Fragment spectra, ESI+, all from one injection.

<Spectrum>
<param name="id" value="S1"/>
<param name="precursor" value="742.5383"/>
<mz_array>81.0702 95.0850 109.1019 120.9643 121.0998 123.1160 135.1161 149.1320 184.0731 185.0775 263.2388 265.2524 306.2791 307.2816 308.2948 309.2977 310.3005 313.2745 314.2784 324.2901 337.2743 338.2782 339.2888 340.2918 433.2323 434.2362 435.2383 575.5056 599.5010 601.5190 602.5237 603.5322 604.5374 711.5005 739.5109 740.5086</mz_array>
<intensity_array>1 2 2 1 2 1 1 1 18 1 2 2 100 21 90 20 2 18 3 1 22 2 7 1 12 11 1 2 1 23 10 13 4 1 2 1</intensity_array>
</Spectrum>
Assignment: Losses from the precursor: C2H8NO4P to 601.5190. Best ion formula, uncertain: C41H77NO8P+. Likely class: Glycerophospholipids. Estimated probability 0.68. RT = 10.0 min

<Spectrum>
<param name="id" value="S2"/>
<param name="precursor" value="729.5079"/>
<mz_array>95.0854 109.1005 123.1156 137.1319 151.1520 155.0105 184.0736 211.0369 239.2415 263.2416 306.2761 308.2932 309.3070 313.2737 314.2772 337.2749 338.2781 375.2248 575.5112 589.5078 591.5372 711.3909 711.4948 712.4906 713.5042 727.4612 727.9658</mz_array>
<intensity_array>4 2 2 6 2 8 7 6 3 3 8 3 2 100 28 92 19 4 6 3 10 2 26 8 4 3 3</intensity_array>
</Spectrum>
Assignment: Losses from the precursor: H2O to 711.4948. By mass alone: 137.1319 C10H17+. RT = 10.2 min

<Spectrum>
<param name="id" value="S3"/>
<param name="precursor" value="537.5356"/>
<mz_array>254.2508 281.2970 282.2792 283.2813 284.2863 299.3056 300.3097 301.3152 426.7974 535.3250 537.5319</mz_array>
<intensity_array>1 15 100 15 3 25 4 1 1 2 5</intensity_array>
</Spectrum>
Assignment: Tentatively N-[2-(hexadecanoylamino)ethyl]hexadecanamide, CCCCCCCCCCCCCCCC(=O)NCCNC(=O)CCCCCCCCCCCCCCC or a related isomer (C34H68N2O2, [M+H]+). Likely class: Fatty Acyls. This scan alone may not settle the call. Estimated probability 0.66. RT = 11.9 min.
Ranked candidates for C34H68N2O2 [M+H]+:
- 0.66 N-[2-(hexadecanoylamino)ethyl]hexadecanamide, CCCCCCCCCCCCCCCC(=O)NCCNC(=O)CCCCCCCCCCCCCCC
- 0.34 other

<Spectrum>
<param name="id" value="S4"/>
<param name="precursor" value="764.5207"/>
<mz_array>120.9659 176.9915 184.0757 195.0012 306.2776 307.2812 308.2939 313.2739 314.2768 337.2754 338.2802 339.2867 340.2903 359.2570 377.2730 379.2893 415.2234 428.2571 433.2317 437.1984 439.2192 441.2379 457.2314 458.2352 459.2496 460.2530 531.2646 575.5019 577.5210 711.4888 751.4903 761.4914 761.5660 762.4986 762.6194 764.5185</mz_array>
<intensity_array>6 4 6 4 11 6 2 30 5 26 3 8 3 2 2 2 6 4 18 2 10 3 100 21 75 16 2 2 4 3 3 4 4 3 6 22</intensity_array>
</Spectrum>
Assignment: Fragment formulas: 428.2571 C22H39NO5P+, 313.2739 C19H37O3+, 184.0757 C12H10NO+. Tentatively the lipid PE 36:3 (C41H76NO8P, [M+Na]+). Estimated probability 0.60. RT = 10.5 min

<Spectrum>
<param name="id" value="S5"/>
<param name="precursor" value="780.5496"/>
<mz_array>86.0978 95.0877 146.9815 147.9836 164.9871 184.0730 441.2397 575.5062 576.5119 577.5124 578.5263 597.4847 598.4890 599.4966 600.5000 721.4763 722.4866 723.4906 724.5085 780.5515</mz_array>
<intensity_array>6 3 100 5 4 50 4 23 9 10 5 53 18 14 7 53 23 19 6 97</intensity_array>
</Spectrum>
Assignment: Losses from the precursor: C3H9N to 721.4763. Main product ions: 723.4906 C39H73NaO8P+, 721.4763 C39H71NaO8P+, 146.9815 C2H5NaO4P+. Likely formula C42H80NO8P ([M+Na]+, ion C42H80NNaO8P+). Estimated probability 0.74. RT = 11.9 min

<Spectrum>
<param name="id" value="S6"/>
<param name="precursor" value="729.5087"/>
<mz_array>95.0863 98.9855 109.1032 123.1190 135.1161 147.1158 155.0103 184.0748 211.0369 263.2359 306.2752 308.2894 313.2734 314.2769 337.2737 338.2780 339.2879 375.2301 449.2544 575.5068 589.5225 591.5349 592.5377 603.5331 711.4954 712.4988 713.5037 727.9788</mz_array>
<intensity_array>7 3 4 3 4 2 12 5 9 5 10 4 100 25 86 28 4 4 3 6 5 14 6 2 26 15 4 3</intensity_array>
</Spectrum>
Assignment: Losses from the precursor: H2O to 711.4954. By mass alone: 95.0863 C7H11+. RT = 10.2 min

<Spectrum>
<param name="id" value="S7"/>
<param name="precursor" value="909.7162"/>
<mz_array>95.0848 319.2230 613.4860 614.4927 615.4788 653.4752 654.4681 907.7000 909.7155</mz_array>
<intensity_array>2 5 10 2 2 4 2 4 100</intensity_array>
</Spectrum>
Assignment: Best ion formula, uncertain: C55H98NaO8+. RT = 11.7 min

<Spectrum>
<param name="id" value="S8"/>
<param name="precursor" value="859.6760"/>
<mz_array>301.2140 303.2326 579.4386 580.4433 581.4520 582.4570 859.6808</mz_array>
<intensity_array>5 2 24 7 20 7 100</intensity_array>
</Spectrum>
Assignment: Best ion formula, uncertain: C54H92NaO6+. Estimated probability 0.61. RT = 11.8 min

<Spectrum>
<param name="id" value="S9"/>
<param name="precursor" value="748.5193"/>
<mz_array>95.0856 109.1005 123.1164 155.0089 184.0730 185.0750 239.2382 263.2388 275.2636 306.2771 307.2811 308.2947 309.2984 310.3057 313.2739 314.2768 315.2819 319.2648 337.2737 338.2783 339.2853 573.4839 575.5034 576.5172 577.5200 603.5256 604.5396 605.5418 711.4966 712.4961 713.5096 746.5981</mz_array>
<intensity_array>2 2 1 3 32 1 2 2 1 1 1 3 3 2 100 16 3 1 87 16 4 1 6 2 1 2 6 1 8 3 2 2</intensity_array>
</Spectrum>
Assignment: Tentatively the lipid PE O-36:4 (C41H76NO7P, [M+Na]+). This ion alone may not settle the call. Estimated probability 0.65. RT = 10.1 min

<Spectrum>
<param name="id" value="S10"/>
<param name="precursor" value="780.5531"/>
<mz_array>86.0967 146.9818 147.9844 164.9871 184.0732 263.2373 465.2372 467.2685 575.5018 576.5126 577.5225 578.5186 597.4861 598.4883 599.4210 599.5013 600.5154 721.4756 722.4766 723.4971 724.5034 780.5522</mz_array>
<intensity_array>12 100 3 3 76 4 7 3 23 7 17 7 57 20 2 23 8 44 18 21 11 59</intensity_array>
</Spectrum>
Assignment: Losses from the precursor: C3H9N to 721.4756. Likely formula C42H80NO8P ([M+Na]+, ion C42H80NNaO8P+). Estimated probability 0.72. RT = 12.3 min

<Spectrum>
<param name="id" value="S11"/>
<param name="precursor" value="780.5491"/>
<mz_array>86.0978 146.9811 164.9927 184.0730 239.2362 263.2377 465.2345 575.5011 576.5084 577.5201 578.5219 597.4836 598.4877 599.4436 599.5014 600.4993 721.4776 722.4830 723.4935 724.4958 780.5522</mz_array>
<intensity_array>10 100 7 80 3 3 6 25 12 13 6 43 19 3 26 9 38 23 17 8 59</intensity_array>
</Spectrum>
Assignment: Losses from the precursor: C3H9N to 721.4776. Likely formula C42H80NO8P ([M+Na]+, ion C42H80NNaO8P+). Estimated probability 0.74. RT = 12.4 min

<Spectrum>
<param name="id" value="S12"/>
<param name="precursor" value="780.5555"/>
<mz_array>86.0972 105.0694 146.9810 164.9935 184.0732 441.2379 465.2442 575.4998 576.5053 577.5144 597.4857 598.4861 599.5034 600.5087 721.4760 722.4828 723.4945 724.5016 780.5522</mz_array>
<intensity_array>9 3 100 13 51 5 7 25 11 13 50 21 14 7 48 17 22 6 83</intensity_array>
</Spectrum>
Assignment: Likely formula C42H80NO8P ([M+Na]+, ion C42H80NNaO8P+). Likely class: Glycerophospholipids. Estimated probability 0.74. RT = 12.0 min

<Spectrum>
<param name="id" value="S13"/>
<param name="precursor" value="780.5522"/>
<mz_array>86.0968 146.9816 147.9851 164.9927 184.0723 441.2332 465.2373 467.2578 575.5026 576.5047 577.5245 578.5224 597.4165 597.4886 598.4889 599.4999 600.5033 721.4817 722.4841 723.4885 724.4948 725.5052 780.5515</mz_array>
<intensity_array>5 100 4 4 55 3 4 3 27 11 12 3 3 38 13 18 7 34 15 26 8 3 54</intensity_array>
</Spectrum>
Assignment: Assigned ions: 721.4817 C39H71NaO8P+, 146.9816 C2H5NaO4P+. Likely formula C42H80NO8P ([M+Na]+, ion C42H80NNaO8P+). Estimated probability 0.73. RT = 12.3 min

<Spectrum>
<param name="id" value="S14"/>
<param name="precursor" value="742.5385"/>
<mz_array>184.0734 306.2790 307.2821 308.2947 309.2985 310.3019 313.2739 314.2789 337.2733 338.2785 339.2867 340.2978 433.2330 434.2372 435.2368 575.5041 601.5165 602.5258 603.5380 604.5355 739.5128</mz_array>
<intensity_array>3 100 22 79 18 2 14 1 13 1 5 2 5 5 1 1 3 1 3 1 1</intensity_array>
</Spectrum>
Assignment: Peaks explained: 433.2330 C21H38O7P+, 339.2867 C21H39O3+, 337.2733 C21H37O3+, 313.2739 C19H37O3+, 308.2947 C20H38NO+, 306.2790 C20H36NO+. Best ion formula, uncertain: C41H77NO8P+. Likely class: Glycerophospholipids. Estimated probability 0.68. RT = 10.6 min.
Ranked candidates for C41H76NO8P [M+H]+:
- 0.30 LNAPE 18:1/N-18:2, CCCCCC=CCC=CCCCCCCCC(=O)NCCOP(=O)(O)OCC(O)COC(=O)CCCCCCCC=CCCCCCCCC
- 0.70 other

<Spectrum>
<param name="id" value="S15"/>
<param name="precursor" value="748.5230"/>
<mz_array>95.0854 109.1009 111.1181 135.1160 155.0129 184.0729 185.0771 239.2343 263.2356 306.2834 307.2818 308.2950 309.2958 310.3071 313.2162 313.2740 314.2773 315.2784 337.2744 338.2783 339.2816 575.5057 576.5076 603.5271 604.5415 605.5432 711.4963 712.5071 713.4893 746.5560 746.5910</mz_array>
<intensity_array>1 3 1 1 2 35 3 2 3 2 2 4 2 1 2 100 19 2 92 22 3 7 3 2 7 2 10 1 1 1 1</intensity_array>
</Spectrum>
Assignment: Probably PE O-36:4, C41H76NO7P, as [M+Na]+. This ion alone may not settle the call. Estimated probability 0.86. RT = 10.1 min

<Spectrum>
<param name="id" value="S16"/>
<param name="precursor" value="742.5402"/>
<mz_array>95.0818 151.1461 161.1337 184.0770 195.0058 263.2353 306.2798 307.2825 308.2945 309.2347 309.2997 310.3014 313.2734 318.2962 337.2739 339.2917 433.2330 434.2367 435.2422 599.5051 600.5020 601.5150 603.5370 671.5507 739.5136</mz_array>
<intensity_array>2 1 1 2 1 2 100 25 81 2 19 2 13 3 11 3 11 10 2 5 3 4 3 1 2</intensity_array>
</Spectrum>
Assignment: Main product ions: 308.2945 C20H38NO+, 306.2798 C20H36NO+. Best ion formula, uncertain: C41H77NO8P+. Likely class: Glycerophospholipids. Estimated probability 0.68. RT = 11.0 min.
Ranked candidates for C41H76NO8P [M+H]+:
- 0.30 LNAPE 18:1/N-18:2, CCCCCC=CCC=CCCCCCCCC(=O)NCCOP(=O)(O)OCC(O)COC(=O)CCCCCCCC=CCCCCCCCC
- 0.70 other

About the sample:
Source given for the study: food metagenome
Mass spectrometer: maXis
Preparation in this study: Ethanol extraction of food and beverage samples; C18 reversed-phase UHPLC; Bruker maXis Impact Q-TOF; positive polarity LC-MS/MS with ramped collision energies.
Material: food and beverage
Extract: ethanol
Method: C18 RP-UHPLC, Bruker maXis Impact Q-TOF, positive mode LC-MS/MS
Study: Global Foodomics dataset 3500
MassIVE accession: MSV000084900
